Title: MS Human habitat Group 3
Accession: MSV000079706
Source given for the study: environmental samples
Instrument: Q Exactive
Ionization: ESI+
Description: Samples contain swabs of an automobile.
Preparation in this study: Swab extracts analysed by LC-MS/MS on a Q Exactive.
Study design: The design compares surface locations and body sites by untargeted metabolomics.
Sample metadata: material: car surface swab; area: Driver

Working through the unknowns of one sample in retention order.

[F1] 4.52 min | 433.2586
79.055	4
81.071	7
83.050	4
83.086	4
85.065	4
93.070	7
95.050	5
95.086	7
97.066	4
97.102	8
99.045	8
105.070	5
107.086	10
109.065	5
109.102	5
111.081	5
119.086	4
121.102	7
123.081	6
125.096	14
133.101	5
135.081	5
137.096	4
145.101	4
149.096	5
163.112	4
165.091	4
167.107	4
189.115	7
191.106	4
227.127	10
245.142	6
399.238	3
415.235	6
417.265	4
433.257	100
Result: Ranked ion formulas (unconfirmed): C25H37O6+ (score 0.74, explains 85%). If C25H37O6+: peaks explained: 227.127 C12H19O4+, 191.106 C12H15O2+, 167.107 C10H15O2+, 165.091 C10H13O2+, 163.112 C11H15O+, 145.101 C11H13+, 137.096 C9H13O+, 119.086 C9H11+, 111.081 C7H11O+, 109.102 C8H13+, 109.065 C7H9O+, 107.086 C8H11+, 105.070 C8H9+, 99.045 C5H7O2+, 97.102 C7H13+, 95.086 C7H11+, 95.050 C6H7O+, 93.070 C7H9+, 85.065 C5H9O+, 83.086 C6H11+, 83.050 C5H7O+, 81.071 C6H9+, 79.055 C6H7+. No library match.

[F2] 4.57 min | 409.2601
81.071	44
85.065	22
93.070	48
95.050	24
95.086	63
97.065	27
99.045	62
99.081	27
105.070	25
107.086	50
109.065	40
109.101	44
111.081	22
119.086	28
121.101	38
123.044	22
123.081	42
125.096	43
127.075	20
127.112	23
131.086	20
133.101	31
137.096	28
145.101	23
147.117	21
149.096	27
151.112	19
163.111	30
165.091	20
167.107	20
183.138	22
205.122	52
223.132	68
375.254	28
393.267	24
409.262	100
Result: Low-mass fragments fit 167.107 C10H15O2+, 151.112 C10H15O+, 147.117 C11H15+, 145.101 C11H13+, 137.096 C9H13O+, 131.086 C10H11+, 127.112 C8H15O+, 127.075 C7H11O2+, 123.044 C7H7O2+, 119.086 C9H11+, 111.081 C7H11O+, 109.101 C8H13+, 109.065 C7H9O+, 107.086 C8H11+, 105.070 C8H9+, 99.081 C6H11O+, 99.045 C5H7O2+, 97.065 C6H9O+, 95.086 C7H11+, 95.050 C6H7O+, 93.070 C7H9+, 85.065 C5H9O+, 81.071 C6H9+. Ranked ion formulas (unconfirmed): C24H33N4O2+ (score 0.31, explains 100%). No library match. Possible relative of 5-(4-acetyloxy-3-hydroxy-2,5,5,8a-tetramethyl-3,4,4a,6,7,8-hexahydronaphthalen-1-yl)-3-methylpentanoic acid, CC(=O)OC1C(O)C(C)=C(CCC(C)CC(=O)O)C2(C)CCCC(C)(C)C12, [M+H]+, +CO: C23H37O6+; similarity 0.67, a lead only.

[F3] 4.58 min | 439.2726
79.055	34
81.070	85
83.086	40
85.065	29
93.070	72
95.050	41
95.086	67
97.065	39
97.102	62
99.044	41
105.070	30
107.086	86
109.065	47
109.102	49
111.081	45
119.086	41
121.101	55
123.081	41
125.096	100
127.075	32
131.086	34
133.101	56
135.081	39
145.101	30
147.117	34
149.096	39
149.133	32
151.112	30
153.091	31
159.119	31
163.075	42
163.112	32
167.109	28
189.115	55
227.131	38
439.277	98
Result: Low-mass fragments fit 163.112 C11H15O+, 151.112 C10H15O+, 149.133 C11H17+, 147.117 C11H15+, 145.101 C11H13+, 131.086 C10H11+, 127.075 C7H11O2+, 119.086 C9H11+, 111.081 C7H11O+, 109.102 C8H13+, 109.065 C7H9O+, 107.086 C8H11+, 105.070 C8H9+, 99.044 C5H7O2+, 97.102 C7H13+, 97.065 C6H9O+, 95.086 C7H11+, 95.050 C6H7O+, 93.070 C7H9+, 85.065 C5H9O+, 83.086 C6H11+, 81.070 C6H9+, 79.055 C6H7+. Ranked ion formulas (unconfirmed): C21H43O7S+ (score 0.17, explains 95%). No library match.

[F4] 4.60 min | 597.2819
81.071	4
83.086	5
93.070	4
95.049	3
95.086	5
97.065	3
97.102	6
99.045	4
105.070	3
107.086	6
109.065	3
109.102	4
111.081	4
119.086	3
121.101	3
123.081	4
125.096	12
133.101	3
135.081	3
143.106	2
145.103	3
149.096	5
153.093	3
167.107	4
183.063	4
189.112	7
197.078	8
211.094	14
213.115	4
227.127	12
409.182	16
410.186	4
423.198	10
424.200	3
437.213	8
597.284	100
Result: Low-mass fragments fit 119.086 C9H11+, 111.081 C7H11O+, 109.102 C8H13+, 109.065 C7H9O+, 107.086 C8H11+, 105.070 C8H9+, 99.045 C5H7O2+, 97.102 C7H13+, 97.065 C6H9O+, 95.086 C7H11+, 95.049 C6H7O+, 93.070 C7H9+, 83.086 C6H11+, 81.071 C6H9+. Ranked ion formulas (unconfirmed): C35H42NaO7+ (score 0.09, explains 96%). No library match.

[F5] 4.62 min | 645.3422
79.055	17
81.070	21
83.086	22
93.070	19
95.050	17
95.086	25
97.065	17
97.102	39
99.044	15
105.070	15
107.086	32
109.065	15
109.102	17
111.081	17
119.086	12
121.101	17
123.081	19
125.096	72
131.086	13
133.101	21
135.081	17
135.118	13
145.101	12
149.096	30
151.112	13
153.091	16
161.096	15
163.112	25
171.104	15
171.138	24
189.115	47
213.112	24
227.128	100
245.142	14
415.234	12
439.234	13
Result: Low-mass fragments fit 163.112 C11H15O+, 151.112 C10H15O+, 145.101 C11H13+, 131.086 C10H11+, 119.086 C9H11+, 111.081 C7H11O+, 109.102 C8H13+, 109.065 C7H9O+, 107.086 C8H11+, 105.070 C8H9+, 99.044 C5H7O2+, 97.102 C7H13+, 97.065 C6H9O+, 95.086 C7H11+, 95.050 C6H7O+, 93.070 C7H9+, 83.086 C6H11+, 81.070 C6H9+, 79.055 C6H7+. No confident formula. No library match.

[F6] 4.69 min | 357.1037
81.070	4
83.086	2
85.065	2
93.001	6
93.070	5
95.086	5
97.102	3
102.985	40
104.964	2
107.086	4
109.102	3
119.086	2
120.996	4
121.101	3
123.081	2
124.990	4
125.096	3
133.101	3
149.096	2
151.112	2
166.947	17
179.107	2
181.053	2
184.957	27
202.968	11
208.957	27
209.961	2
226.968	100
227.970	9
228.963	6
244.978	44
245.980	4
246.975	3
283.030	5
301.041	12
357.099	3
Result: Mass differences fit C4H8 to 301.041. Low-mass fragments fit 95.086 C7H11+. Ranked ion formulas (unconfirmed): C13H25O7S2+ (score 0.44, explains 82%). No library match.

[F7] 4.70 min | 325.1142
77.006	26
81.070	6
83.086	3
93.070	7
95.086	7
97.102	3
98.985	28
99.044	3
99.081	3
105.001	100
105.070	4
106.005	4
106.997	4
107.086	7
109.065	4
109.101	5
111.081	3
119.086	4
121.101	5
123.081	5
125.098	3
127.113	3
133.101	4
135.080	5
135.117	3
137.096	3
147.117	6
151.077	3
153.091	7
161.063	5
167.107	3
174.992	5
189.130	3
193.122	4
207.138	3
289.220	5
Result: Low-mass fragments fit 147.117 C11H15+, 109.101 C8H13+, 107.086 C8H11+, 95.086 C7H11+, 93.070 C7H9+, 81.070 C6H9+. No confident formula. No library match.

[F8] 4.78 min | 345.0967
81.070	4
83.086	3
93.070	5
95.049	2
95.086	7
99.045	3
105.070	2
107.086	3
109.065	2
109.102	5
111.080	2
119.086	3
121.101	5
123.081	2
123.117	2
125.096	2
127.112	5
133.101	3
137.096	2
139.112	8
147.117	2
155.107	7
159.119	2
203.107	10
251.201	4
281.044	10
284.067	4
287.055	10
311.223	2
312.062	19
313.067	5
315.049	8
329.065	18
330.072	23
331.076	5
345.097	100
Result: Composition C18H17O7+; not identified further. Likely class: Flavonoids.
Annotated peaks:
- 81.070 C6H9+
- 83.086 C6H11+
- 93.070 C7H9+
- 95.049 C6H7O+
- 95.086 C7H11+
- 99.045 C5H7O2+
- 105.070 C8H9+
- 107.086 C8H11+
- 109.065 C7H9O+
- 111.080 C7H11O+
- 119.086 C9H11+
- 281.044 C16H9O5+ loss of C2H8O2
- 284.067 C16H12O5+•
- 287.055 C15H11O6+ loss of C3H6O
- 312.062 C17H12O6+•
- 315.049 C16H11O7+ loss of C2H6
- 329.065 C17H13O7+ loss of CH4
- 345.097 C18H17O7+ (precursor)

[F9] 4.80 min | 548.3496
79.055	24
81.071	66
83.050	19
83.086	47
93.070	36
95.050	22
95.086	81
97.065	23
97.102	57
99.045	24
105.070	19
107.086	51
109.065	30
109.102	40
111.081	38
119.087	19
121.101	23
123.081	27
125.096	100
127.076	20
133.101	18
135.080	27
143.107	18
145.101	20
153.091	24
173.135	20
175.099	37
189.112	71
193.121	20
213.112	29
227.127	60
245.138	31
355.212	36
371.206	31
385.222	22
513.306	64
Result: Low-mass fragments fit 145.101 C11H13+, 143.107 C8H15O2+, 127.076 C7H11O2+, 111.081 C7H11O+, 109.102 C8H13+, 109.065 C7H9O+, 107.086 C8H11+, 105.070 C8H9+, 99.045 C5H7O2+, 97.102 C7H13+, 97.065 C6H9O+, 95.086 C7H11+, 95.050 C6H7O+, 93.070 C7H9+, 83.086 C6H11+, 83.050 C5H7O+, 81.071 C6H9+, 79.055 C6H7+. No confident formula. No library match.

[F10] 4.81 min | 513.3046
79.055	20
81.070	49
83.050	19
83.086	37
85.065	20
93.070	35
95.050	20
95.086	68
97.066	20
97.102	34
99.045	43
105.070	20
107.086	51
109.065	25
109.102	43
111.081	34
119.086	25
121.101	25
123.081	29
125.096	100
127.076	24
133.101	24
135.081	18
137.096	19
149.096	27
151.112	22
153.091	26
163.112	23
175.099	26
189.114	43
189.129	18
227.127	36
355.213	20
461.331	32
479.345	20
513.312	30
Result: Low-mass fragments fit 163.112 C11H15O+, 151.112 C10H15O+, 137.096 C9H13O+, 127.076 C7H11O2+, 119.086 C9H11+, 111.081 C7H11O+, 109.102 C8H13+, 109.065 C7H9O+, 107.086 C8H11+, 105.070 C8H9+, 99.045 C5H7O2+, 97.102 C7H13+, 95.086 C7H11+, 95.050 C6H7O+, 93.070 C7H9+, 85.065 C5H9O+, 83.086 C6H11+, 83.050 C5H7O+, 81.070 C6H9+, 79.055 C6H7+. No confident formula. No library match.

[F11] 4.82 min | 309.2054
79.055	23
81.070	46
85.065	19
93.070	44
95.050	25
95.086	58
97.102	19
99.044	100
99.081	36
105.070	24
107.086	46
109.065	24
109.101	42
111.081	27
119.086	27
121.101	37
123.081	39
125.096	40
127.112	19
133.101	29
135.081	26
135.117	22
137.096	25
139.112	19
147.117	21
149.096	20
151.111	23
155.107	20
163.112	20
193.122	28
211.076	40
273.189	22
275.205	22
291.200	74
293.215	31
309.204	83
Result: Low-mass fragments fit 163.112 C11H15O+, 155.107 C9H15O2+, 147.117 C11H15+, 139.112 C9H15O+, 137.096 C9H13O+, 135.117 C10H15+, 127.112 C8H15O+, 119.086 C9H11+, 111.081 C7H11O+, 109.101 C8H13+, 109.065 C7H9O+, 107.086 C8H11+, 105.070 C8H9+, 99.081 C6H11O+, 99.044 C5H7O2+, 97.102 C7H13+, 95.086 C7H11+, 95.050 C6H7O+, 93.070 C7H9+, 85.065 C5H9O+, 81.070 C6H9+, 79.055 C6H7+. No confident formula. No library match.

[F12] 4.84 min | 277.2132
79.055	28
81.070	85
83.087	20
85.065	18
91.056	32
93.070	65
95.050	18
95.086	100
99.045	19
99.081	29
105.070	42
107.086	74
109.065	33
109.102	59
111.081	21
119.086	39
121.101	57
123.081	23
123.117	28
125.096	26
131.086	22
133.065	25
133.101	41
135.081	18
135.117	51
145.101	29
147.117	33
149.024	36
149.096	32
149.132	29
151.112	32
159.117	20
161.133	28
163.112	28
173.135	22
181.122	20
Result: Low-mass fragments fit 123.117 C9H15+, 111.081 C7H11O+, 109.102 C8H13+, 99.081 C6H11O+, 95.086 C7H11+, 85.065 C5H9O+, 81.070 C6H9+. No confident formula. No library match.

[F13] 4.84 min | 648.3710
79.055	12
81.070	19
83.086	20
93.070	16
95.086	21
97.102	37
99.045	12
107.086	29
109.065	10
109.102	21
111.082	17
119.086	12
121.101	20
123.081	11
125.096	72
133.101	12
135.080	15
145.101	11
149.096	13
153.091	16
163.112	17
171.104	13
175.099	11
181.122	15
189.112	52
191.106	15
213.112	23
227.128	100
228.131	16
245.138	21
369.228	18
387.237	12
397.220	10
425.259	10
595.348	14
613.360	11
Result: Low-mass fragments fit 145.101 C11H13+, 119.086 C9H11+, 109.102 C8H13+, 109.065 C7H9O+, 107.086 C8H11+, 99.045 C5H7O2+, 97.102 C7H13+, 95.086 C7H11+, 93.070 C7H9+, 83.086 C6H11+, 81.070 C6H9+, 79.055 C6H7+. Ranked ion formulas (unconfirmed): C33H55NNaO10+ (score 0.10, explains 92%). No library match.

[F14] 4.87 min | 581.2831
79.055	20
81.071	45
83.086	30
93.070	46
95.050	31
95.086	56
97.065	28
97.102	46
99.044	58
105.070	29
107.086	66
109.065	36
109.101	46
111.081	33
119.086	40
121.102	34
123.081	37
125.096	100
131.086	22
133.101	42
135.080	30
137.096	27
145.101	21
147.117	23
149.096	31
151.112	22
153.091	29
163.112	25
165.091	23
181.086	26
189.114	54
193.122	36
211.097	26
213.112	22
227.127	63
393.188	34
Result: Low-mass fragments fit 151.112 C10H15O+, 147.117 C11H15+, 145.101 C11H13+, 137.096 C9H13O+, 131.086 C10H11+, 119.086 C9H11+, 111.081 C7H11O+, 109.101 C8H13+, 109.065 C7H9O+, 107.086 C8H11+, 105.070 C8H9+, 99.044 C5H7O2+, 97.102 C7H13+, 97.065 C6H9O+, 95.086 C7H11+, 95.050 C6H7O+, 93.070 C7H9+, 83.086 C6H11+, 81.071 C6H9+, 79.055 C6H7+. No confident formula. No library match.

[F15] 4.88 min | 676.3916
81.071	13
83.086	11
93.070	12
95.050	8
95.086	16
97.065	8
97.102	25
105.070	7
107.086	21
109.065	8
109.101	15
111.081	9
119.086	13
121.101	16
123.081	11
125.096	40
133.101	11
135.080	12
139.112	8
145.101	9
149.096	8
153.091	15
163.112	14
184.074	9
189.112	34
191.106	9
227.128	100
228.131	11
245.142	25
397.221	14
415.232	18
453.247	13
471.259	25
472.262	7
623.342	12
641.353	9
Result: Low-mass fragments fit 163.112 C11H15O+, 145.101 C11H13+, 139.112 C9H15O+, 119.086 C9H11+, 111.081 C7H11O+, 109.101 C8H13+, 109.065 C7H9O+, 107.086 C8H11+, 105.070 C8H9+, 97.102 C7H13+, 97.065 C6H9O+, 95.086 C7H11+, 95.050 C6H7O+, 93.070 C7H9+, 83.086 C6H11+, 81.071 C6H9+. Ranked ion formulas (unconfirmed): C33H58NO13+ (score 0.18, explains 100%). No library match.

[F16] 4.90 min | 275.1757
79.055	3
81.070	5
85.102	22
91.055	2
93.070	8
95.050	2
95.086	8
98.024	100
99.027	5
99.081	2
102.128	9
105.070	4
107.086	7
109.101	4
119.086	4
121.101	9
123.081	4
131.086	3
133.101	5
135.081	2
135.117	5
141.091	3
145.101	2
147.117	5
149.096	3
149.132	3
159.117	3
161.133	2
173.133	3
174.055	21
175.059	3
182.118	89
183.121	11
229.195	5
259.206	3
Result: Ion C16H23N2O2+, likely [M+H]+ of C16H22N2O2; structure open. Likely class: Benzene and substituted derivatives. This scan alone may not settle the call.
Annotated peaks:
- 81.070 C6H9+
- 85.102 C6H13+
- 93.070 C7H9+
- 95.086 C7H11+
- 98.024 C4H4NO2+
- 102.128 C6H16N+
- 107.086 C8H11+
- 109.101 C8H13+
- 119.086 C9H11+
- 135.117 C10H15+
- 147.117 C11H15+
- 174.055 C10H8NO2+
- 182.118 C10H16NO2+ loss of C6H7N
